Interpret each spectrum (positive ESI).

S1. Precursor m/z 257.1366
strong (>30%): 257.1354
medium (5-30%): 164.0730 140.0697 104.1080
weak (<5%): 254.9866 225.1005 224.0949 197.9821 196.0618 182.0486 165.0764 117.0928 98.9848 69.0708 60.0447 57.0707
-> Low-mass fragments fit 104.1080 C5H14NO+, 69.0708 C5H9+, 60.0447 C2H6NO+, 57.0707 C4H9+. Possible markers: 104.1080 (choline). No confident formula. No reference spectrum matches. Retention time: 2.1 min.

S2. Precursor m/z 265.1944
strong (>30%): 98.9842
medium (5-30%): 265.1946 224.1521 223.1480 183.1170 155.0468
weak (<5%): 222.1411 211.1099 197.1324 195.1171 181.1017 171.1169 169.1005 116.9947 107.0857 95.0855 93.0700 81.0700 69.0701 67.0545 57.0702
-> Tentative composition C20H25+. This scan alone may not settle the call. Much of the strong signal is not assigned to this ion. Retention time: 3.8 min.

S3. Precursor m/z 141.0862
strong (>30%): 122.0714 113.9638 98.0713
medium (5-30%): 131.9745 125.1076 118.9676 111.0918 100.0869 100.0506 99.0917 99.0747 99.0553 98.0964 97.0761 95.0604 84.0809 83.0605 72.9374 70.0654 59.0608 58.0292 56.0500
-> No confident formula. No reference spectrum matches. Retention time: 6.7 min.

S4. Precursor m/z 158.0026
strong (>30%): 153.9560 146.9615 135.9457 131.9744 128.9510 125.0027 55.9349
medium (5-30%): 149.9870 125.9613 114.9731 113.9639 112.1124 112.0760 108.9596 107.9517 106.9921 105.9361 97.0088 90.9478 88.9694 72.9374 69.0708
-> Likely inorganic or metal-containing ion. Retention time: 2.3 min.

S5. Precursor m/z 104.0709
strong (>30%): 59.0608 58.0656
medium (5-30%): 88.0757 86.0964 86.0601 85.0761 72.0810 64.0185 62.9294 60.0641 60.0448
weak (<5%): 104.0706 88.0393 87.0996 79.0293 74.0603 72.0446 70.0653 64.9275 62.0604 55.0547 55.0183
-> C4H10NO2+; most likely C4H9NO2 as [M+H]+. No structure assigned. Much of the strong signal is not assigned to this ion. Retention time: 5.3 min.

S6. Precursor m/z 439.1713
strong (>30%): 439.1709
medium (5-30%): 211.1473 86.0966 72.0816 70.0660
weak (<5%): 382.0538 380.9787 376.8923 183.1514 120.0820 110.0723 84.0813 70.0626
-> Low-mass fragments fit 86.0966 C5H12N+, 84.0813 C5H10N+, 72.0816 C4H10N+, 70.0660 C4H8N+. Possible markers: 86.0966 (leucine or isoleucine immonium), 84.0813 (lysine or pipecolate immonium), 70.0660 (proline immonium). Candidate ion formulas, none certain: C20H27N2O9+ (63% of fragment height). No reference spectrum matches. Retention time: 2.0 min.

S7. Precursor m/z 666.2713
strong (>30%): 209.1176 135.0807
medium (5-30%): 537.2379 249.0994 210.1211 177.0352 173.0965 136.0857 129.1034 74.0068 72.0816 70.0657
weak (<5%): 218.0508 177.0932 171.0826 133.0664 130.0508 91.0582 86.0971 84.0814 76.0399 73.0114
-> Low-mass fragments fit 129.1034 C6H13N2O+, 72.0816 C4H10N+, 70.0657 C4H8N+. No confident formula. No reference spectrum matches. Retention time: 2.2 min.

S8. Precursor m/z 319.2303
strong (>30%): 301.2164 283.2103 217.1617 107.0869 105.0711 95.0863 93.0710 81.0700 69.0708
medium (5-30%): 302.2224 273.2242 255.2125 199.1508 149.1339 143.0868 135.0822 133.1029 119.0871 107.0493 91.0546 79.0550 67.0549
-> Mass differences fit 2 H2O to 283.2103, CH2O2 to 273.2242. Low-mass fragments fit 95.0863 C7H11+, 93.0710 C7H9+, 91.0546 C7H7+, 81.0700 C6H9+, 79.0550 C6H7+, 69.0708 C5H9+, 67.0549 C5H7+. Possible markers: 91.0546 (benzyl or tropylium). No confident formula. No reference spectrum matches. Retention time: 2.8 min.

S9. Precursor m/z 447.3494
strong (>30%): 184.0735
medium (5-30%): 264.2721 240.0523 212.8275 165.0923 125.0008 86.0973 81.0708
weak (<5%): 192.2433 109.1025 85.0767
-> Low-mass fragments fit 86.0973 C5H12N+, 81.0708 C6H9+. No confident formula. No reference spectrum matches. Retention time: 5.6 min.

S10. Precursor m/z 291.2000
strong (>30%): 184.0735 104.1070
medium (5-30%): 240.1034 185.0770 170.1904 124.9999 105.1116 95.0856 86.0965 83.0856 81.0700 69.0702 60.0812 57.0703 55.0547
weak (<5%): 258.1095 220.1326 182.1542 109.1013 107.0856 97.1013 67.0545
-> Low-mass fragments fit 104.1070 C5H14NO+, 86.0965 C5H12N+, 83.0856 C6H11+, 81.0700 C6H9+, 69.0702 C5H9+, 60.0812 C3H10N+, 57.0703 C4H9+, 55.0547 C4H7+. Possible markers: 104.1070 (choline). No confident formula. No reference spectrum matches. Retention time: 3.8 min.

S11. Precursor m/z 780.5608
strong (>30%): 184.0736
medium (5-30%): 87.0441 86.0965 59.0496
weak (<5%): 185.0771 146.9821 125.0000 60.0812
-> Low-mass fragments fit 87.0441 C4H7O2+, 86.0965 C5H12N+, 59.0496 C3H7O+. No confident formula. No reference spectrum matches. Retention time: 6.8 min.

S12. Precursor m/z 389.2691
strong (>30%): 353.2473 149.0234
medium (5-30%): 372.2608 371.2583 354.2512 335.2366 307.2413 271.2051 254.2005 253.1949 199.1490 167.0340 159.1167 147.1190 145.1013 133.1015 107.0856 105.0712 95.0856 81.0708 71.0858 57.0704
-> C24H37O4+; most likely C24H36O4 as [M+H]+. No structure assigned. Retention time: 4.8 min.
Structure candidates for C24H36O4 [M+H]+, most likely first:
3,12-Diketocholanic acid, CC(CCC(=O)O)C1CCC2C3CCC4CC(=O)CCC4(C)C3CC(=O)C12C (6%)
CC(=O)OC1CCC2(C)C(CC=C3C2CCC2(C)C3CCC2C(C)C(=O)O)C1 (6%)
not listed (88%)
Fragment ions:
m/z 371.2583 C24H35O3+ loss of H2O
m/z 353.2473 C24H33O2+ loss of 2 H2O
m/z 335.2366 C24H31O+ loss of 3 H2O
m/z 307.2413 C23H31+ loss of CH6O4
m/z 271.2051 C19H27O+
m/z 253.1949 C19H25+
m/z 199.1490 C15H19+
m/z 167.0340 C8H7O4+
m/z 159.1167 C12H15+
m/z 149.0234 C8H5O3+
m/z 145.1013 C11H13+
m/z 133.1015 C10H13+
m/z 107.0856 C8H11+
m/z 95.0856 C7H11+
m/z 81.0708 C6H9+
m/z 71.0858 C5H11+
m/z 57.0704 C4H9+

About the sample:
Sample origin: Mus musculus
Acquired on: Q-Exactive
Preparation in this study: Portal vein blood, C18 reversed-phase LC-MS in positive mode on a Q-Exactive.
Material: portal vein blood
Genotype: LDLR knockout
Method: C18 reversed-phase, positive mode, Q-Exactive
Medium: high-fat diet
Title: Mouse Blood Metabolites
Accession: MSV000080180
